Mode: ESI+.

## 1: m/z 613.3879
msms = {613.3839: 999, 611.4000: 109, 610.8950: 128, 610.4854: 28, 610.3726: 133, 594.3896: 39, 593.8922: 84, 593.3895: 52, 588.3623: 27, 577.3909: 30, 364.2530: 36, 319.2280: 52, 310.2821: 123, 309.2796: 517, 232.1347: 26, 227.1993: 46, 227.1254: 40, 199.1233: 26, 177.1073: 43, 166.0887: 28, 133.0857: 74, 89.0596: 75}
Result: Small ions: 89.0596 C4H9O2+. No formula scored well. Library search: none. It comes off at 6.2 min.

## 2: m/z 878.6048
msms = {878.6049: (399, "C42H88NO17+ (precursor)"), 877.0423: 39, 876.6052: 46, 875.5150: 48, 875.0434: 50, 874.4804: 29, 817.5404: 26, 812.5061: 24, 683.3764: 27, 405.2690: 31, 309.2771: (58, "C20H37O2+"), 289.1725: 26, 273.1817: 24, 228.2041: 141, 227.2001: (999, "C14H27O2+"), 199.1413: 37, 184.0729: 31, 173.1292: 34, 165.1298: 33, 165.0759: 26, 133.0848: 84, 89.0589: (59, "C4H9O2+")}
Result: Ion formula probably C42H88NO17+. The call may need more than this one scan. It comes off at 6.1 min.
Candidates for C42H84O17 [M+NH4]+, with the chance of each: CCCCCCCCCCCC(=O)OCCOCCOCCOCCOCCOCCOCCOCCOCCOCCOCCOCCOCCOCCOCCO, p=0.47; not listed, p=0.53

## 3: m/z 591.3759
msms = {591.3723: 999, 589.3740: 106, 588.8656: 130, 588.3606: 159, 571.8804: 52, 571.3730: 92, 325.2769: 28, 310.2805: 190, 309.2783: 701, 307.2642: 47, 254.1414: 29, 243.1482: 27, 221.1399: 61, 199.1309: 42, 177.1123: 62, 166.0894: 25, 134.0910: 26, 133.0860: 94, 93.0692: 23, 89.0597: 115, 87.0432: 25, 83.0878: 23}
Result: Small ions: 89.0597 C4H9O2+. No formula scored well. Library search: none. It comes off at 6.1 min.

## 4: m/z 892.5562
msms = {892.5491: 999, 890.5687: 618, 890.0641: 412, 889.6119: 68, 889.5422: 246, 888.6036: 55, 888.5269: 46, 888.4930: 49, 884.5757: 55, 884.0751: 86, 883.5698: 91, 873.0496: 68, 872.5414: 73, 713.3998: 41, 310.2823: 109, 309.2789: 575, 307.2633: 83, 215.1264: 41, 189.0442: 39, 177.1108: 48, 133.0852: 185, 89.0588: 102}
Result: No formula scored well. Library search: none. It comes off at 5.9 min.

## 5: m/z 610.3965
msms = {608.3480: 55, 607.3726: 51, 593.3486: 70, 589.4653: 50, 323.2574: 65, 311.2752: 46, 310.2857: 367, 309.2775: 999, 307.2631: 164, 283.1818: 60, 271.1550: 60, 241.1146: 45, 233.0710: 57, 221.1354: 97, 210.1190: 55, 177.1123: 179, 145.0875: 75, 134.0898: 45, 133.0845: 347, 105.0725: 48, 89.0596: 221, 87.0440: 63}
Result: Small ions: 89.0596 C4H9O2+, 87.0440 C4H7O2+. No formula scored well. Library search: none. It comes off at 5.9 min.

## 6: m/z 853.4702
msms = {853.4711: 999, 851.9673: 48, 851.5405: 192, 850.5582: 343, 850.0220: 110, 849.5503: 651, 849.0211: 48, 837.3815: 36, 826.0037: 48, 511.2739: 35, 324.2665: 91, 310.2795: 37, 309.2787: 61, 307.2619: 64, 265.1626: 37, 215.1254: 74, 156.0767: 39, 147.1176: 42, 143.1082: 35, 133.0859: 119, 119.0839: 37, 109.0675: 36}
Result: Small ions: 156.0767 C6H10N3O2+. No formula scored well. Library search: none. It comes off at 6.0 min.

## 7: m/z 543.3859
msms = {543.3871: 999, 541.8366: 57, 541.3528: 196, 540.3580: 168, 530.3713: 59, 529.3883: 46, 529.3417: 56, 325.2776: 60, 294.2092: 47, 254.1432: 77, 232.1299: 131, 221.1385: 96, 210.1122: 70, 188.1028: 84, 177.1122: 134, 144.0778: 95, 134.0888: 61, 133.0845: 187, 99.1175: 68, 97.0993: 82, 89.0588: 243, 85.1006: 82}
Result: Ion formula probably C28H56NaO8+. This ion alone may not settle the call. It comes off at 6.3 min.

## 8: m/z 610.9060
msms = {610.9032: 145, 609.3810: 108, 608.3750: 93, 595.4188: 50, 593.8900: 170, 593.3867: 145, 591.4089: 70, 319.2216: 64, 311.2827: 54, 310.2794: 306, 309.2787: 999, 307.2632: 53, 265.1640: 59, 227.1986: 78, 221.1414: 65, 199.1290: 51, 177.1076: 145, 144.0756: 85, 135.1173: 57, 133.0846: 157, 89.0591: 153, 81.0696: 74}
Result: Small ions: 89.0591 C4H9O2+, 81.0696 C6H9+. No formula scored well. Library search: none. It comes off at 6.2 min.
